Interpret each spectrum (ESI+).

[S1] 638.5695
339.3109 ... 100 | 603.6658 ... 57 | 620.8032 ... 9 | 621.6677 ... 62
The ion is C39H76NO5+. A better scan would help confirm this. Some main peaks are unassigned, so the spectrum may be mixed. Eluted at 3684 s.

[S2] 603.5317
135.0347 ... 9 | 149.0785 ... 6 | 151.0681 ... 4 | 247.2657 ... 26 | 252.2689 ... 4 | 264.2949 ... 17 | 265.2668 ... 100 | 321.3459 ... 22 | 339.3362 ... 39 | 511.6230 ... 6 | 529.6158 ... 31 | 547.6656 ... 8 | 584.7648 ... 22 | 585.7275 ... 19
The ion is C39H71O4+. A better scan would help confirm this. Some main peaks are unassigned, so the spectrum may be mixed. Eluted at 3687 s.

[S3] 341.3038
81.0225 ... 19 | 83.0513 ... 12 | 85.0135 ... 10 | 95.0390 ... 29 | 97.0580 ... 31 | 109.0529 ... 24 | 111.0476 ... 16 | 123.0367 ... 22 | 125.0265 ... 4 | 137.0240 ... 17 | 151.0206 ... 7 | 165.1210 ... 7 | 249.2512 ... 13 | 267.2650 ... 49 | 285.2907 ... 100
The ion is C21H41O3+. A better scan would help confirm this. Some main peaks are unassigned, so the spectrum may be mixed. Eluted at 3698 s.

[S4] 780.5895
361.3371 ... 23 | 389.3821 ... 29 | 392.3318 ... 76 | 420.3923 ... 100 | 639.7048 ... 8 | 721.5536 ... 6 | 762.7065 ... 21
Best ion formula, uncertain: C45H83NO7P+. Eluted at 3709 s.

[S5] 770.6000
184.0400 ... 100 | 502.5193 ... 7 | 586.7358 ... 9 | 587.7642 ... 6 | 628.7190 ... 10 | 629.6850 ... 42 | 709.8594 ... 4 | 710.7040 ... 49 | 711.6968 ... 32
Best ion formula, uncertain: C44H85NO7P+. A better scan would help confirm this. Some main peaks are unassigned, so the spectrum may be mixed. Eluted at 3716 s.

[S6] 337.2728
91.0538 ... 2 "C7H7+" | 93.0696 ... 6 "C7H9+" | 95.0852 ... 25 "C7H11+" | 97.1009 ... 8 "C7H13+" | 105.0697 ... 3 "C8H9+" | 107.0853 ... 6 "C8H11+" | 109.1010 ... 18 "C8H13+" | 119.0855 ... 5 "C9H11+" | 121.1011 ... 8 "C9H13+" | 123.1167 ... 11 "C9H15+" | 133.1012 ... 7 "C10H13+" | 135.1168 ... 6 "C10H15+" | 137.1324 ... 5 "C10H17+" | 147.1169 ... 6 "C11H15+ (C10H22O3 lost)" | 149.1325 ... 4 "C11H17+ (C10H20O3 lost)" | 151.1481 ... 3 "C11H19+ (C10H18O3 lost)" | 161.1324 ... 7 "C12H17+ (C9H20O3 lost)" | 163.1481 ... 4 "C12H19+ (C9H18O3 lost)" | 175.1481 ... 4 "C13H19+ (C8H18O3 lost)" | 245.2262 ... 6 "C18H29+ (C3H8O3 lost)" | 263.2368 ... 15 "C18H31O+ (C3H6O2 lost)" | 337.2737 ... 100 "C21H37O3+ (precursor)"
Probably MG 18:2, C21H38O4, as [M+H-H2O]+. Eluted at 3716 s.

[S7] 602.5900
250.2528 ... 11 "C17H32N+" | 262.2528 ... 100 "C18H32N+" | 280.2634 ... 20 "C18H34NO+" | 602.5871 ... 4 "C40H76NO2+ (precursor)"
Tentatively the lipid Cer 40:2;O2 (C40H77NO3, [M+H-H2O]+). Eluted at 3721 s.

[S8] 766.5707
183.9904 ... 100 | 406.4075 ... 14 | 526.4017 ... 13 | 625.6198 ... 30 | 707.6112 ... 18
Best ion formula, uncertain: C44H81NO7P+. A better scan would help confirm this. Eluted at 3734 s.

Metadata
Organism: Papio anubis
Instrument: LTQ Orbitrap Velos (Thermo Scientific)
Study design: Study of how moderate maternal nutrient restriction causing intrauterine growth restriction affects fetal baboon cardiac tissue. Lipidomics of fetal heart tissue was done, with fetuses from control-fed or 70% diet-restricted mothers.
Run details: material: fetal cardiac tissue
Study: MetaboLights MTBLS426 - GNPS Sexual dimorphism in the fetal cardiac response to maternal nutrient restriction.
Tags: Papio anubis
